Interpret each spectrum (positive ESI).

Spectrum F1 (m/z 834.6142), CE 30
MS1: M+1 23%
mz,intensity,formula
59.0498,17,C3H7O+
87.0445,19,C4H7O2+
89.0601,100,C4H9O2+
119.0717,17,
132.1612,14,
133.0856,67,C6H13O3+
270.8253,14,
279.9872,20,
283.7152,18,
288.8718,15,
316.3004,15,C22H38N+
Call: C41H88NO15+; most likely C41H84O15 as [M+NH4]+. No structure assigned. Confidence 0.75. Eluted at 1.4 min.
Structure candidates for C41H84O15 [M+NH4]+, most likely first: CCCCCCCCCCCCCOCCOCCOCCOCCOCCOCCOCCOCCOCCOCCOCCOCCOCCOCCO: 37%; not listed: 63%

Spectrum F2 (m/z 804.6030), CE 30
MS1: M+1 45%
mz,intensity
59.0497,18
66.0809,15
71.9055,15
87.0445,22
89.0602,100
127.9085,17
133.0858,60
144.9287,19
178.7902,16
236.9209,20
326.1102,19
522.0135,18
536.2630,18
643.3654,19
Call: Small ions: 133.0858 C6H13O3+, 89.0602 C4H9O2+, 87.0445 C4H7O2+, 59.0497 C3H7O+. No formula scored well. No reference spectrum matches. Eluted at 1.4 min.

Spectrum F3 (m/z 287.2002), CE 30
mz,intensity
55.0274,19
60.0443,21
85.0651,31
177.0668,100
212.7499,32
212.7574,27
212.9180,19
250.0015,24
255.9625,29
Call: Small ions: 85.0651 C5H9O+, 60.0443 C2H6NO+. No formula scored well. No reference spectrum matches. The spectrum may be mixed. Eluted at 1.4 min.

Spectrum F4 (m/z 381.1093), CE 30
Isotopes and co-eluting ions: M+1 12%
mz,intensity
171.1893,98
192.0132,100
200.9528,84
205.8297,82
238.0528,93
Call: Tentative composition C20H22KO5+. This ion alone may not settle the call. Some main peaks are unassigned, so the spectrum may be mixed. Eluted at 1.4 min.

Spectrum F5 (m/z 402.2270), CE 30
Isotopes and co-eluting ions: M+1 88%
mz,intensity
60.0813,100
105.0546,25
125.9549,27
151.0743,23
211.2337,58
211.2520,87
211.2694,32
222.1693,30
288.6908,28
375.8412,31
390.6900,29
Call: Small ions: 105.0546 C4H9O3+, 60.0813 C3H10N+. No formula scored well. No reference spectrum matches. Eluted at 1.4 min.

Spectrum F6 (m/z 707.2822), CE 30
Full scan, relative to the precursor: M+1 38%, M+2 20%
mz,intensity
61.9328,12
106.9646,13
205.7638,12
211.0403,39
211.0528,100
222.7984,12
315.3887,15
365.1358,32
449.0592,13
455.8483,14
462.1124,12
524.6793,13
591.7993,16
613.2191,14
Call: Tentative composition C40H44NaO10+. This ion alone may not settle the call. Eluted at 1.4 min.

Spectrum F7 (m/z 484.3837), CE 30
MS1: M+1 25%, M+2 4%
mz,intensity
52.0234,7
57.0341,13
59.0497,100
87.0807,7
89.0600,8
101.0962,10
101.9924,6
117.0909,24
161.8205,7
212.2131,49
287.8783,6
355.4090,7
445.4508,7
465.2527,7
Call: Small ions: 117.0909 C6H13O2+, 101.0962 C6H13O+, 89.0600 C4H9O2+, 87.0807 C5H11O+, 59.0497 C3H7O+. No formula scored well. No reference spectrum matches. Eluted at 1.5 min.

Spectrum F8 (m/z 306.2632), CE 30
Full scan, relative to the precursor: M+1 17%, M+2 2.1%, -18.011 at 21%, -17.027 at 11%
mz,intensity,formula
55.0548,8,C4H7+
73.0652,100,C4H9O+
145.1221,8,C8H17O2+
212.0996,14,
291.1694,2,
Call: Tentative composition C16H36NO4+. Confidence 0.66. Eluted at 1.5 min.
Structure candidates for C16H32O4 [M+NH4]+, most likely first: 1,6,11,16-tetraoxacycloicosane, C1CCOCCCCOCCCCOCCCCOC1: 18%; not listed: 82%

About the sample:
Instrument: Thermo Q Exactive HF-X Orbitrap
Study design: Lipidomics of plasma lipoprotein fractions separated by size exclusion chromatography from transgenic mice carrying human PNPLA3 I148M or wild-type PNPLA3. The aim is to compare triglyceride abundance across VLDL fractions to assess VLDL secretion differences.
Preparation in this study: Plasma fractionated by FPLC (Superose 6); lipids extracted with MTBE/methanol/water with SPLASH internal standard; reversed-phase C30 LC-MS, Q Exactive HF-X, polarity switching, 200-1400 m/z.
Method: reversed phase C30, polarity switching
Run type: pooled QC
Sample metadata: sec fraction: QC Pool; sample source: Plasma VLDL Fraction
Title: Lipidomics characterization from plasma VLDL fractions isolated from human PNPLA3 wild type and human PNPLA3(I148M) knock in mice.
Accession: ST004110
